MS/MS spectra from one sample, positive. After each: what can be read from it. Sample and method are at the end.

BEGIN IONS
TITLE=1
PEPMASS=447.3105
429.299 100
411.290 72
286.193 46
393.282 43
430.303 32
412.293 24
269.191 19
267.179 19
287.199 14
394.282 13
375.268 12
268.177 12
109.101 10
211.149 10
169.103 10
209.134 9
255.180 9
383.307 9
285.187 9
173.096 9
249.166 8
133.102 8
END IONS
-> Neutral losses: 2 H2O to 411.290. Low-mass fragments fit 109.101 C8H13+. RT = 5.9 min

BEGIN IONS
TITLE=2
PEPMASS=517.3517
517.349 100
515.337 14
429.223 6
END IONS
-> Ion formula probably C29H50NaO6+. This scan alone may not settle the call. RT = 6.3 min

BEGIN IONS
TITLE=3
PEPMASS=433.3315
397.310 100 C27H41O2+ (2 H2O lost)
159.118 48 C12H15+
398.313 48
95.085 36 C7H11+
109.101 34 C8H13+
145.101 32 C11H13+
147.117 30 C11H15+
161.132 30 C12H17+
379.298 28
173.132 27 C13H17+
201.165 27 C15H21+
107.086 27 C8H11+
133.101 25 C10H13+
213.164 25 C16H21+
255.211 23 C19H27+ (C8H18O4 lost)
135.118 20 C10H15+
241.202 20
271.207 20 C19H27O+ (C8H18O3 lost)
157.103 20
187.149 19 C14H19+
149.133 18 C11H17+
361.294 15
END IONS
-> [M+H-H2O]+ of C27H46O5; probably trihydroxycholestanoic acid, CC(CCCC(C)C1CCC2C3C(O)CC4CC(O)CCC4(C)C3CC(O)C12C)C(=O)O or a near isomer. Estimated probability 0.81. RT = 6.8 min.
Structure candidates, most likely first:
  13% trihydroxycholestanoic acid, CC(CCCC(C)C1CCC2C3C(O)CC4CC(O)CCC4(C)C3CC(O)C12C)C(=O)O as [M+H-H2O]+
  4% 3beta,7alpha-Dihydroxy-5-cholestenoate, CC(CCCC(C)C1CCC2C3C(O)C=C4CC(O)CCC4(C)C3CCC12C)C(=O)O as [M+H]+
  4% 3beta,4beta-dihydroxycholest-5-en-26-oate, CC(CCCC(C)C1CCC2C3CC=C4C(O)C(O)CCC4(C)C3CCC12C)C(=O)O as [M+H]+
  79% not listed

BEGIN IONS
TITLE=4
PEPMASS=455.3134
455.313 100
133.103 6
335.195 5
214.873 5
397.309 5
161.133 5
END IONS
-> Ion formula probably C27H44NaO4+. RT = 6.8 min

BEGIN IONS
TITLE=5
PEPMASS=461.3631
165.092 100 C10H13O2+
149.095 18
205.123 16 C13H17O2+
163.111 15
177.088 13
166.094 13
95.086 11 C7H11+
151.076 10 C9H11O2+
107.090 9
191.106 9 C12H15O2+
123.117 8 C9H15+
443.353 8 C29H47O3+ (H2O lost)
197.082 7 C10H13O4+
137.096 7 C9H13O+
131.087 6 C10H11+
203.111 5
163.076 5 C10H11O2+
206.129 5
161.133 5 C12H17+
136.121 5
END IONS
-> Ion C29H49O4+, likely [M+H]+ of C29H48O4; structure open. Likely class: Prenol lipids. Estimated probability 0.84. RT = 7.6 min.
Structure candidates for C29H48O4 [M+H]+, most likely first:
  47% 13'-carboxy-alpha-tocopherol, Cc1c(C)c2c(c(C)c1O)CCC(C)(CCCC(C)CCCC(C)CCCC(C)C(=O)O)O2
  5% Cc1c(O)cc2c(c1C)OC(C)(CCCC(C)C(CCC(C)CCCC(C)C)C(=O)O)CC2
  48% not listed

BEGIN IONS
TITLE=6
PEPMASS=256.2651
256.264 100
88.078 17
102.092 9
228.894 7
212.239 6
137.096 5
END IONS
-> Ion formula probably C16H34NO+. This scan alone may not settle the call. RT = 8.1 min

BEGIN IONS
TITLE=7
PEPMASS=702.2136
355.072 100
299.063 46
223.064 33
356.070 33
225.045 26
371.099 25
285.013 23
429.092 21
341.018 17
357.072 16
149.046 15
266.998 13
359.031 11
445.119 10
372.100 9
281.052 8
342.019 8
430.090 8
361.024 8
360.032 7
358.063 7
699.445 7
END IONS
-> Likely siloxane background ion. Estimated probability 0.95. RT = 9.7 min

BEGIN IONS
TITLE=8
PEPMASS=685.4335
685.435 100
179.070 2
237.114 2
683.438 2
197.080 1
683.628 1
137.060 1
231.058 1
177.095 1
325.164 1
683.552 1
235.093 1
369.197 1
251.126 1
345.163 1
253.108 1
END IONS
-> Ion formula probably C42H63NaO4P+. This scan alone may not settle the call. RT = 11.4 min

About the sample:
Source: Acinonyx jubatus
Mass spectrometer: maXis
Preparation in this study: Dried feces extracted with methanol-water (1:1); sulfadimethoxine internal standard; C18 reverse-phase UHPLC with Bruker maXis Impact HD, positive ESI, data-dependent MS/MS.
This injection: health: healthy; material: feces; treatment: diet change to new meat diet; method: C18 positive ESI maXis; time: DAY 3
Dataset: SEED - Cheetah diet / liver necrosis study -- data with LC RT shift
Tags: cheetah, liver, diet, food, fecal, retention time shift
